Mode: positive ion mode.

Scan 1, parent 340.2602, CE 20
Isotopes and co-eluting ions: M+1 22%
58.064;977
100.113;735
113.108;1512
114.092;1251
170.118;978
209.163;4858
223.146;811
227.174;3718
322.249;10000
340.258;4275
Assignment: Best ion formula, uncertain: C18H34N3O3+. This spectrum alone may not be enough to confirm it. Estimated probability 0.73. RT 402 s.
Chance of each structure for C18H33N3O3 [M+H]+: O=C1CCCCCNC(=O)CCCCCNC(=O)CCCCCN1, p=0.38; something else, p=0.62
Assigned peaks: 58.064 C3H8N+; 113.108 C6H13N2+; 114.092 C6H12NO+; 170.118 C9H16NO2+; 227.174 C12H23N2O2+; 322.249 C18H32N3O2+ loss of H2O; 340.258 precursor

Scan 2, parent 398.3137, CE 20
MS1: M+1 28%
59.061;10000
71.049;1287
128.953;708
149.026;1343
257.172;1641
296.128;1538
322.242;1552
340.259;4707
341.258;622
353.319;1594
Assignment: By mass alone: 71.049 C4H7O+, 59.061 C2H7N2+. Candidate ion formulas, none certain: C20H40N5O3+ (score 0.36, explains 65%). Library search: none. RT 392 s.

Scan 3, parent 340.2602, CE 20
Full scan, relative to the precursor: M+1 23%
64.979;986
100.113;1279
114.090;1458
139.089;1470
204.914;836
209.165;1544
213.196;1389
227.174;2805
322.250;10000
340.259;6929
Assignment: Ion C18H34N3O3+, likely [M+H]+ of C18H33N3O3; structure open. Estimated probability 0.82. RT 391 s.
Chance of each structure for C18H33N3O3 [M+H]+: O=C1CCCCCNC(=O)CCCCCNC(=O)CCCCCN1, p=0.20; O=C1CCCCCNC(=O)CCCCC(=O)NCCCCCCN1 (in silico), p=0.15; something else, p=0.65
Assigned peaks: 100.113 C6H14N+; 209.165 C12H21N2O+; 213.196 C12H25N2O+; 322.250 C18H32N3O2+ loss of H2O; 340.259 precursor

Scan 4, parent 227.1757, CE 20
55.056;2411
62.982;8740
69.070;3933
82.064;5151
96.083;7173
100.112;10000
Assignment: Best ion formula, uncertain: C12H23N2O2+. Estimated probability 0.74. RT 396 s.
Assigned peaks: 69.070 C5H9+; 82.064 C5H8N+; 100.112 C6H14N+

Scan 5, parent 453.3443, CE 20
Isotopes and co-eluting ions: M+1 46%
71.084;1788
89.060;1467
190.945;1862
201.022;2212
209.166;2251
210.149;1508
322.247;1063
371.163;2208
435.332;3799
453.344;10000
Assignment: Best ion formula, uncertain: C24H45N4O4+. This spectrum alone may not be enough to confirm it. RT 393 s.

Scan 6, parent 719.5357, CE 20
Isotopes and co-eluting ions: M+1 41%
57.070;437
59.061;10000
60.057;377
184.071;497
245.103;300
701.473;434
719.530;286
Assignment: Best ion formula, uncertain: C38H76N2O8P+. This ion alone may not settle the call. Estimated probability 0.89. RT 399 s.
Assigned peaks: 57.070 C4H9+; 59.061 C2H7N2+; 719.530 precursor

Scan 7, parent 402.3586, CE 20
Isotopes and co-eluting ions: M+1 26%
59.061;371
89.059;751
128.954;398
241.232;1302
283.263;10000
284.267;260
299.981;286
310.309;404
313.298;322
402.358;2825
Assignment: Best ion formula, uncertain: C23H48NO4+. This scan alone may not settle the call. Estimated probability 0.74. RT 391 s.
Chance of each structure: 2-hexadecanoyloxyethyl-bis(2-hydroxyethyl)-methylazanium, CCCCCCCCCCCCCCCC(=O)OCC[N+](C)(CCO)CCO as [M]+, p=0.07; CCCCCCCCCCCCCCCC(=O)OCCN(C)CCOCCO as [M+H]+ (in silico), p=0.05; something else, p=0.88
Assigned peaks: 283.263 C18H35O2+; 310.309 C20H40NO+ loss of C3H8O3; 402.358 precursor

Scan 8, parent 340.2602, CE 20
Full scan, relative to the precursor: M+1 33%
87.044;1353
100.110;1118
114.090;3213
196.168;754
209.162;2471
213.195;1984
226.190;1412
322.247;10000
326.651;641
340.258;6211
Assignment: Best ion formula, uncertain: C18H34N3O3+. This spectrum alone may not be enough to confirm it. RT 395 s.

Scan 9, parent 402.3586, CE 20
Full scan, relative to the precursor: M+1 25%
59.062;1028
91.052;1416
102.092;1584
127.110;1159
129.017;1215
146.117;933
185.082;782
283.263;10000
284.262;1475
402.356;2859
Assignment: Best ion formula, uncertain: C23H48NO4+. Estimated probability 0.75. RT 396 s.
Chance of each structure: 2-hexadecanoyloxyethyl-bis(2-hydroxyethyl)-methylazanium, CCCCCCCCCCCCCCCC(=O)OCC[N+](C)(CCO)CCO as [M]+, p=0.11; CCCCCCCCCCCCCCCC(=O)OCCN(C)CCOCCO as [M+H]+ (in silico), p=0.08; something else, p=0.81
Assigned peaks: 102.092 C5H12NO+; 146.117 C7H16NO2+; 283.263 C18H35O2+; 402.356 precursor

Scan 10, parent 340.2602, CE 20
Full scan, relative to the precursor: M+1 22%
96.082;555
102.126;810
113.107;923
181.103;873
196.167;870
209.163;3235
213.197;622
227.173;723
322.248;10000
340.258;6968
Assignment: Best ion formula, uncertain: C18H34N3O3+. This spectrum alone may not be enough to confirm it. Estimated probability 0.74. RT 386 s.
Chance of each structure for C18H33N3O3 [M+H]+: O=C1CCCCCNC(=O)CCCCCNC(=O)CCCCCN1, p=0.38; something else, p=0.62
Assigned peaks: 96.082 C6H10N+; 113.107 C6H13N2+; 213.197 C12H25N2O+; 322.248 C18H32N3O2+ loss of H2O; 340.258 precursor

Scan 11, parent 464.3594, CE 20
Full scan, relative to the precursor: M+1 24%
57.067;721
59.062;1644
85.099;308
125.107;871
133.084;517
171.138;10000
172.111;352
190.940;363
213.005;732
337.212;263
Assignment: Best ion formula, uncertain: C24H50NO7+. This spectrum alone may not be enough to confirm it. Estimated probability 0.81. RT 388 s.
Chance of each structure for C24H46O7 [M+NH4]+: Tetraethylene glycol di(2-ethylhexanoate), CCCCC(CC)C(=O)OCCOCCOCCOCCOC(=O)C(CC)CCCC, p=0.48; 2-[2-[2-(2-octanoyloxyethoxy)ethoxy]ethoxy]ethyl octanoate, CCCCCCCC(=O)OCCOCCOCCOCCOC(=O)CCCCCCC, p=0.03; something else, p=0.49
Assigned peaks: 171.138 C10H19O2+

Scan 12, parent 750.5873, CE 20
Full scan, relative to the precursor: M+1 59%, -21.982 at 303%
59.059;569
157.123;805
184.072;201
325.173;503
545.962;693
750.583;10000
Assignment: Composition C42H81NNaO8+; not identified further. This ion alone may not settle the call. RT 402 s.

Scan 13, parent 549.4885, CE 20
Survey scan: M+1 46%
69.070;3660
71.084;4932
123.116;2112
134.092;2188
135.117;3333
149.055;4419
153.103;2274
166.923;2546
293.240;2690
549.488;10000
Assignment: By mass alone: 153.103 C8H13N2O+, 135.117 C10H15+. No confident formula. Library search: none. RT 398 s.

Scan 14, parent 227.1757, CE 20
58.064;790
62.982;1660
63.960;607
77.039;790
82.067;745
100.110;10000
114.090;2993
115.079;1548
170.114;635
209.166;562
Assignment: Best ion formula, uncertain: C12H23N2O2+. This scan alone may not settle the call. Some main peaks are unassigned, so the spectrum may be mixed. RT 388 s.

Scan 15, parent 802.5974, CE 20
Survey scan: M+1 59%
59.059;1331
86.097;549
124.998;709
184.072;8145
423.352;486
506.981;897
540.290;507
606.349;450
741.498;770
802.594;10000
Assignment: Best ion formula, uncertain: C44H85NO9P+. Estimated probability 0.76. RT 387 s.
Assigned peaks: 86.097 C5H12N+; 184.072 C9H12O4+•; 802.594 precursor

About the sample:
Species named by the depositors: Mesocricetus auratus
Instrument: Agilent 6545 QTOF
Study design: Untargeted lipidomics of Syrian hamster brain across hibernation stages: torpor, arousal and euthermic control. The study uses iterative MS/MS to annotate brain lipids and re-identify a methylated lysophosphatidic acid that increases in torpor.
Run details: material: Brain; chromatography: Reversed phase; Agilent InfinityLab Poroshell 120 EC-C18 (100 x 3mm,2.7um)
Data set: Advanced Lipidomics Using UHPLC-ESI-QTOF-MS/MS Reveals Novel Lipids in Hibernating Syrian Hamsters
Accession: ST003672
